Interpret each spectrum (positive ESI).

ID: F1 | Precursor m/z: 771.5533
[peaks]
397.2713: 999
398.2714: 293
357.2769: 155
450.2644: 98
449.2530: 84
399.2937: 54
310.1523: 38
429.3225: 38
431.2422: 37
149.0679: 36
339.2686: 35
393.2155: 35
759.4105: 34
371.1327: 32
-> Best ion formula, uncertain: C48H76NaO6+. This ion alone may not settle the call. Retention 5.4 min.
Fragment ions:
- 357.2769: C24H37O2+
- 397.2713: C26H37O3+

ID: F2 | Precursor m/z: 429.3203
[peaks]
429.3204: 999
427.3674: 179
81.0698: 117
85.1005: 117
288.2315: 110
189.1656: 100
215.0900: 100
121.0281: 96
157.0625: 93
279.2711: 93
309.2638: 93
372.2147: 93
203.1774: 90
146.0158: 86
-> Best ion formula, uncertain: C24H45O6+. This scan alone may not settle the call. Retention 5.4 min.

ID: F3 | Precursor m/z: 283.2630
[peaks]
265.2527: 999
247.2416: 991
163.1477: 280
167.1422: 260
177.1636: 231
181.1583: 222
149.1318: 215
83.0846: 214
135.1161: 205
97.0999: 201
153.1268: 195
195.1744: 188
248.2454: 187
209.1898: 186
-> The ion is C18H35O2+. Retention 5.5 min.
Fragment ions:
- 83.0846: C6H11+
- 97.0999: C7H13+
- 135.1161: C10H15+
- 149.1318: C11H17+
- 153.1268: C10H17O+
- 167.1422: C11H19O+
- 181.1583: C12H21O+
- 209.1898: C14H25O+
- 247.2416: C18H31+

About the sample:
Species: Homo sapiens
Acquired on: maXis
Study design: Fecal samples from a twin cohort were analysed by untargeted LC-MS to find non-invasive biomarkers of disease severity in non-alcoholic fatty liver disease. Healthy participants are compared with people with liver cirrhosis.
Clinical group: healthy
Method: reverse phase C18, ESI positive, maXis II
Material: feces
Extract: methanol-water (1:1)
Study: twin study
Accession: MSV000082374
